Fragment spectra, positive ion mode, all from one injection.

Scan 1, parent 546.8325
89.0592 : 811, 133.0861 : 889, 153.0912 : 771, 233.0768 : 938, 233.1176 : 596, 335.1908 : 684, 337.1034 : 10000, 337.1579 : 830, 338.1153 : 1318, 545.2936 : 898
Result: By mass alone: 153.0912 C9H13O2+, 133.0861 C6H13O3+, 89.0592 C4H9O2+. Retention 3.4 min.

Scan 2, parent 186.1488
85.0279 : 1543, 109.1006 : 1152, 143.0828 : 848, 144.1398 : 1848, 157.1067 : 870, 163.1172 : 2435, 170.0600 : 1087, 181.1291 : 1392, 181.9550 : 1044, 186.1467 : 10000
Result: By mass alone: 109.1006 C8H13+, 85.0279 C4H5O2+. Retention 3.5 min.

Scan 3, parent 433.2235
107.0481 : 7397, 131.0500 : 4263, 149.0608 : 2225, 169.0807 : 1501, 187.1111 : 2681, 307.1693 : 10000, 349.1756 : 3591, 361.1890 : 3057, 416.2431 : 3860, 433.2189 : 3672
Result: Ion formula probably C24H33O7+. This scan alone may not settle the call. Retention 3.5 min.

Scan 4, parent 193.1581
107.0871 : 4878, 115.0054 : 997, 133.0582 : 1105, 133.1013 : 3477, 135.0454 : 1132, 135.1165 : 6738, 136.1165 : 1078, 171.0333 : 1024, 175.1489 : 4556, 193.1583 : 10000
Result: Ion formula C13H21O+; adduct and structure open. Retention 3.8 min.

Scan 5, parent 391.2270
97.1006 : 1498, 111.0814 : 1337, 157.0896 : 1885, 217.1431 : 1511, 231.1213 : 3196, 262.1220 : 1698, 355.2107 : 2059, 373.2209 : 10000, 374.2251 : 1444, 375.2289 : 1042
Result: Ion formula probably C20H33F2O5+. This scan alone may not settle the call. Retention 3.8 min.

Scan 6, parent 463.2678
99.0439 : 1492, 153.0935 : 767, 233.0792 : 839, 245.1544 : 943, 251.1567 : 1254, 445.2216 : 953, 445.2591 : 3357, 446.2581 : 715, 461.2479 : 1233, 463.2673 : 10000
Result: Ion formula probably C26H39O7+. Retention 3.8 min.

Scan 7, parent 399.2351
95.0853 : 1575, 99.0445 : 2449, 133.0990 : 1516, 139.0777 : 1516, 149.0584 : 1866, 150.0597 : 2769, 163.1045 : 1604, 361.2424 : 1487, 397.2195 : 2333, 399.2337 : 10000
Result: Ion formula probably C19H36NaO7+. This ion alone may not settle the call. Retention 3.9 min.

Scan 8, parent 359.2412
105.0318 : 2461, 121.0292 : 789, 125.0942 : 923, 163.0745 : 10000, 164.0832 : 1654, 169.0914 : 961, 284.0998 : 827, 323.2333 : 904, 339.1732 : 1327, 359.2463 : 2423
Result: Not annotated. Retention 3.9 min.

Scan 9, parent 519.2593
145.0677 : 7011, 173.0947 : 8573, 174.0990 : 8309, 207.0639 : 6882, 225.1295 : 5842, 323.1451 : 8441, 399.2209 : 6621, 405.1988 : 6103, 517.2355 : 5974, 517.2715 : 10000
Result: Ion formula C28H39O9+; adduct and structure open. This scan alone may not settle the call. Retention 4.1 min.

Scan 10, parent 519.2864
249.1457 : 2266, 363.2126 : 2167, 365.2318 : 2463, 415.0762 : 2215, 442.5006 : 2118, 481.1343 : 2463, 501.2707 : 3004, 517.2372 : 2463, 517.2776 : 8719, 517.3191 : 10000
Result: No annotation. Retention 4.4 min.

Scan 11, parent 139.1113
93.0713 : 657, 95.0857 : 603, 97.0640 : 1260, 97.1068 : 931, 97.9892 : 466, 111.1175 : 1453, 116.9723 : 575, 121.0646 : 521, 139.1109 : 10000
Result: Ion formula probably C9H15O+. Retention 4.4 min.
Assigned peaks: 139.1109 precursor; 111.1175 C8H15+ (CO lost); 97.0640 C6H9O+ (C3H6 lost); 95.0857 C7H11+ (C2H4O lost)

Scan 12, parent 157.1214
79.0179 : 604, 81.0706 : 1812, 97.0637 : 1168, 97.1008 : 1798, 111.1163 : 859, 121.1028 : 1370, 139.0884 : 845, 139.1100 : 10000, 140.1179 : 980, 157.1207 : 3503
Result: Ion formula probably C9H17O2+. This ion alone may not settle the call. Retention 4.4 min.

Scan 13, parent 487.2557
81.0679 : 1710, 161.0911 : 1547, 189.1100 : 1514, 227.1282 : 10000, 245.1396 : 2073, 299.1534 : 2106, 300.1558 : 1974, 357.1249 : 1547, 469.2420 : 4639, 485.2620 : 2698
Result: By mass alone: 161.0911 C6H13N2O3+. Retention 4.4 min.

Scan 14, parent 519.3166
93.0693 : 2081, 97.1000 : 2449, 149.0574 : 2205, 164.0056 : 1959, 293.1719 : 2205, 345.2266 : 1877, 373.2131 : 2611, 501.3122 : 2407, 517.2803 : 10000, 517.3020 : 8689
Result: By mass alone: 93.0693 C7H9+. Retention 4.5 min.

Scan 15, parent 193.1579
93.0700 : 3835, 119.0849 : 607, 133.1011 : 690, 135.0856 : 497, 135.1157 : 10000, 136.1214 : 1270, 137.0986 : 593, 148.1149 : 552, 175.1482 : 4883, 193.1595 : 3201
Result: Ion C13H21O+, likely [M+H]+ of C13H20O; structure open. This scan alone may not settle the call. Retention 4.6 min.
Assigned peaks: 193.1595 precursor; 175.1482 C13H19+ (H2O lost); 135.1157 C10H15+ (C3H6O lost); 133.1011 C10H13+ (C3H8O lost); 119.0849 C9H11+ (C4H10O lost); 93.0700 C7H9+
Chance of each structure for C13H20O [M+H]+: 1-(3-methyl-6-prop-1-en-2-ylcyclohex-2-en-1-yl)propan-2-one, C=C(C)C1CCC(C)=CC1CC(C)=O 15%; CC(=O)CCC1=C(C)C=CCC1(C)C 6%; 4-(6,6-dimethyl-2-bicyclo[3.1.1]hept-2-enyl)butan-2-one, CC(=O)CCC1=CCC2CC1C2(C)C 4%; something else 75%

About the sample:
Organism or sample type: Homo sapiens
Mass spectrometer: maXis
Study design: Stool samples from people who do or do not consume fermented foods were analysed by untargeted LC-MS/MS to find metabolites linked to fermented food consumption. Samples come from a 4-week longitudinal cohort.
Run details: material: feces
Data set: Danone fermentation study
Repository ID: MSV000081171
